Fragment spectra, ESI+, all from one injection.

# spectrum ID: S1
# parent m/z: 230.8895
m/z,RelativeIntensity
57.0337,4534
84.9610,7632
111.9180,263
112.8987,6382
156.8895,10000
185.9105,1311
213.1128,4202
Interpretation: Likely inorganic or metal-containing ion. This scan alone may not settle the call. Confidence 0.78. RT = 3.5 min

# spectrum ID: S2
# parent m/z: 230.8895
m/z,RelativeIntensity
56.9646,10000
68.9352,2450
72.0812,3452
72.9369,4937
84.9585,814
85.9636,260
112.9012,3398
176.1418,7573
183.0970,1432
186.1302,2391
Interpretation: Likely inorganic or metal-containing ion. This scan alone may not settle the call. Confidence 0.78. RT = 3.5 min

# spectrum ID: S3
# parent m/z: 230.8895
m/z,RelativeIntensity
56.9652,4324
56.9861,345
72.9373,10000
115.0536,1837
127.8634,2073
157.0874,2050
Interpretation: Likely inorganic or metal-containing ion. This scan alone may not settle the call. Confidence 0.78. RT = 3.5 min

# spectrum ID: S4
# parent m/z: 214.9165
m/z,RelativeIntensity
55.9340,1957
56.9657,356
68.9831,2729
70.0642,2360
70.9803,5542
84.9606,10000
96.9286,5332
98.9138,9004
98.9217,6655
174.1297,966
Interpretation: Likely inorganic or metal-containing ion. Confidence 0.65. RT = 3.5 min

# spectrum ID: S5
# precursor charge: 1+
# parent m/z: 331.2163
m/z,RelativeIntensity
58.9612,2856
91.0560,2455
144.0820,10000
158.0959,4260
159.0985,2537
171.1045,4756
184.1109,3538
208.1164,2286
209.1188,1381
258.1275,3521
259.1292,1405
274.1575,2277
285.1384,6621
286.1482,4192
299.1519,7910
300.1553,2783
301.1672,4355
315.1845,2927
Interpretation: Best ion formula, uncertain: C23H27N2+. RT = 3.5 min

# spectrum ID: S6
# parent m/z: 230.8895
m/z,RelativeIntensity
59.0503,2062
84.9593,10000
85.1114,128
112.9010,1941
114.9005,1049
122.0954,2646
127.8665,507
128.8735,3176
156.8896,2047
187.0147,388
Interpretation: Likely inorganic or metal-containing ion. Confidence 0.80. RT = 3.5 min

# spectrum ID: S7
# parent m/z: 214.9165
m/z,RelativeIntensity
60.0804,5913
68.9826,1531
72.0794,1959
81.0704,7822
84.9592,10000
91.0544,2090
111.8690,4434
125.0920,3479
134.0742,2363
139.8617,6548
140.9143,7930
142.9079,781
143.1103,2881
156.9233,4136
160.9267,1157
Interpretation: The ion is C3H2Cl2N2O3P+. This scan alone may not settle the call. Much of the strong signal is not assigned to this ion. RT = 3.5 min

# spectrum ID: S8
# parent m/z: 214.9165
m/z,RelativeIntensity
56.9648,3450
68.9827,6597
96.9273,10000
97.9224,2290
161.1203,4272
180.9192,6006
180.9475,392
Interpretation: Likely inorganic or metal-containing ion. Confidence 0.65. RT = 3.5 min

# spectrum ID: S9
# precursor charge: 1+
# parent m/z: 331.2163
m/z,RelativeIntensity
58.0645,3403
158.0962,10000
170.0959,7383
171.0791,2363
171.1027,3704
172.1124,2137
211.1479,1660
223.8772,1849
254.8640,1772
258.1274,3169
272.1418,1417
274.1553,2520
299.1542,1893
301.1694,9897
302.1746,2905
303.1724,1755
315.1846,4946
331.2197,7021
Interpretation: Mass differences fit C3H9N to 272.1418. Small ions: 172.1124 C12H14N+, 170.0959 C12H12N+, 158.0962 C11H12N+, 58.0645 C3H8N+. Tentative formulas, best first: C23H27N2+ 0.45. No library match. RT = 3.5 min

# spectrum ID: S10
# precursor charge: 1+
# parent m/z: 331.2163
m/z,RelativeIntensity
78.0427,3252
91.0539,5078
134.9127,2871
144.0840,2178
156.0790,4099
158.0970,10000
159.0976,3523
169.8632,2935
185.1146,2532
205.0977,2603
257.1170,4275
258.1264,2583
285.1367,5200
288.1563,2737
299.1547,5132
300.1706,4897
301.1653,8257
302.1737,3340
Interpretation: Best ion formula, uncertain: C23H27N2+. Much of the strong signal is not assigned to this ion. RT = 3.5 min

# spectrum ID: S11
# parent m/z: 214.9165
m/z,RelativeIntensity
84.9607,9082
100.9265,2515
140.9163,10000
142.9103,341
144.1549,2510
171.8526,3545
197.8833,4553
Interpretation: Likely inorganic or metal-containing ion. Confidence 0.65. RT = 3.5 min

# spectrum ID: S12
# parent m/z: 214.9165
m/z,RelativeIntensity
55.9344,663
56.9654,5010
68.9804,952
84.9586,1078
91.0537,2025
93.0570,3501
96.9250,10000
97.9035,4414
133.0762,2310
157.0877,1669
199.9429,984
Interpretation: Likely inorganic or metal-containing ion. Confidence 0.65. RT = 3.5 min

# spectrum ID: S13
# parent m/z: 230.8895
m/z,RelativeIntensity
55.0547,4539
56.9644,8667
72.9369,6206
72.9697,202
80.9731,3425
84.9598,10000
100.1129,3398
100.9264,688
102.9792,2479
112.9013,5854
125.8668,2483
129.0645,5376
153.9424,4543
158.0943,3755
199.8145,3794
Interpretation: Likely inorganic or metal-containing ion. Confidence 0.65. RT = 3.5 min

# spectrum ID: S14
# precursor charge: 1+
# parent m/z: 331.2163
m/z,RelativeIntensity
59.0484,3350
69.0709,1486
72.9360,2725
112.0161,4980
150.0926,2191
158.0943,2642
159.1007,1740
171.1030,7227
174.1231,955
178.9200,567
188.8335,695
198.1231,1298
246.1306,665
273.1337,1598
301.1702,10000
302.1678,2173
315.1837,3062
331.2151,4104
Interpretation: C23H27N2+; most likely C23H26N2 as [M+H]+. No structure assigned. RT = 3.5 min

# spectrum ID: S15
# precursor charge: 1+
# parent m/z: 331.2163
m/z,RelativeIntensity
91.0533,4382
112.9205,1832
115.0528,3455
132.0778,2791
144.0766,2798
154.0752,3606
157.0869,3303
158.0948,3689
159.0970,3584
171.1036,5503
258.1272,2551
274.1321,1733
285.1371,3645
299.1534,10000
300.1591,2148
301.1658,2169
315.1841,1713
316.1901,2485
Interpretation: Best ion formula, uncertain: C23H27N2+. Much of the strong signal is not assigned to this ion. RT = 3.5 min

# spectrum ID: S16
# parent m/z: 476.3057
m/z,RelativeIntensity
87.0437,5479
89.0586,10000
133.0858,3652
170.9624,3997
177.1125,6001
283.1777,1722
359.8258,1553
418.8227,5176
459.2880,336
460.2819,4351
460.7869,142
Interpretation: Likely decaethylene glycol, OCCOCCOCCOCCOCCOCCOCCOCCOCCOCCO (C20H42O11, [M+NH4]+). Confidence 0.83. RT = 3.5 min.
Possible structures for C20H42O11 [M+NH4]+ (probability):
  decaethylene glycol, OCCOCCOCCOCCOCCOCCOCCOCCOCCOCCO 0.83
  something else 0.17
Peak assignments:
  87.0437: C4H7O2+
  89.0586: C4H9O2+ (piece *CCOCCO)
  133.0858: C6H13O3+ (piece *CCOCCOCCO)
  177.1125: C8H17O4+ (piece *CCOCCOCCOCCO)

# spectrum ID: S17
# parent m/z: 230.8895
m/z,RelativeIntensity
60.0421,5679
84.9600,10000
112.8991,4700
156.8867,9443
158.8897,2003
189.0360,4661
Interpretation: Likely inorganic or metal-containing ion. This scan alone may not settle the call. Confidence 0.78. RT = 3.5 min

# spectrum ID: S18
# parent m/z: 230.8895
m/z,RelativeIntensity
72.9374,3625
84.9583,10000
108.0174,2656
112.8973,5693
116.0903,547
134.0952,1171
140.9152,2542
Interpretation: Likely inorganic or metal-containing ion. Confidence 0.80. RT = 3.5 min

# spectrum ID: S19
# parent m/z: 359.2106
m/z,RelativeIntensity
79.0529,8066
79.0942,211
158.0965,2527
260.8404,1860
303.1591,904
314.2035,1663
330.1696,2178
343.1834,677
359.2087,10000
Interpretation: Best ion formula, uncertain: C24H27N2O+. This scan alone may not settle the call. RT = 3.5 min

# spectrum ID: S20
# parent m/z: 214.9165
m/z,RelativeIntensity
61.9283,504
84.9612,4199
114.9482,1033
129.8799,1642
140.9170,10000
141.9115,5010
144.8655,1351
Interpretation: Likely inorganic or metal-containing ion. Confidence 0.80. RT = 3.6 min

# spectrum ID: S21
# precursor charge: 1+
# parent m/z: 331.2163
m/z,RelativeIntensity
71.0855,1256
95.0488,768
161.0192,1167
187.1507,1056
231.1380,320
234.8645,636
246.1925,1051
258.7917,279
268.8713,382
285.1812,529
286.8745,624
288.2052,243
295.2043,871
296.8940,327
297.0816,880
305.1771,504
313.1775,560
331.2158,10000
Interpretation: The ion is C23H27N2+. This scan alone may not settle the call. RT = 3.6 min

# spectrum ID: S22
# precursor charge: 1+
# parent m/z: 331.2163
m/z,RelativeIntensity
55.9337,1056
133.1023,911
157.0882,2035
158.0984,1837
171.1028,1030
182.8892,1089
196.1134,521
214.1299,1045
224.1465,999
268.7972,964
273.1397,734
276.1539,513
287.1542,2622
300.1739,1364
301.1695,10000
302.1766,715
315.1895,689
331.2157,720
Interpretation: C23H27N2+; most likely C23H26N2 as [M+H]+. No structure assigned. Confidence 0.81. RT = 3.6 min.
Possible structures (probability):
  Leucomalachite green, CN(C)c1ccc(C(c2ccccc2)c2ccc(N(C)C)cc2)cc1 as [M+H]+ 0.22
  CCN(CC)c1ccc(C=Cc2ccc3ccc(C)cc3[n+]2C)cc1 as [M]+ 0.04
  CCN(CC)c1ccc(C=Cc2ccc3cc(C)ccc3[n+]2C)cc1 as [M]+ 0.03
  something else 0.71
Peak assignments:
  157.0882: C11H11N+•
  273.1397: C19H17N2+ (loss of C4H10)
  287.1542: C20H19N2+ (loss of C3H8)
  300.1739: C22H22N+ (loss of CH5N)
  301.1695: C21H21N2+ (loss of C2H6)
  331.2157: C23H27N2+ precursor

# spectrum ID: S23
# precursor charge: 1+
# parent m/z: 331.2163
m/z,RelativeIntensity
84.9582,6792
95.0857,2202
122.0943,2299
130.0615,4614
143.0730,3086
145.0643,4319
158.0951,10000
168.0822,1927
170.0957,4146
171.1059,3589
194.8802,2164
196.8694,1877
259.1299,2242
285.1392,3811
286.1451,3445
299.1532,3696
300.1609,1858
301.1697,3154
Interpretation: C23H27N2+; most likely C23H26N2 as [M+H]+. No structure assigned. Much of the strong signal is not assigned to this ion. RT = 3.6 min

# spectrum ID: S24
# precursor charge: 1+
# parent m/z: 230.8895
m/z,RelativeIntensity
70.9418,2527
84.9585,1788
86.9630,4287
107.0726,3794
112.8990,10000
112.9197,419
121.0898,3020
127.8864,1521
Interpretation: Likely inorganic or metal-containing ion. Confidence 0.65. RT = 3.6 min

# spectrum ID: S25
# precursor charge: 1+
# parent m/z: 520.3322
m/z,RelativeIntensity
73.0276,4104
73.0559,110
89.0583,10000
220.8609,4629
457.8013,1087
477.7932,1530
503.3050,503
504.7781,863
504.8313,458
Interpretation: Best ion formula, uncertain: C22H50NO12+. RT = 3.6 min

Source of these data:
Instrument: 6545 Q-TOF LC/MS
Run details: run type: blank
Study: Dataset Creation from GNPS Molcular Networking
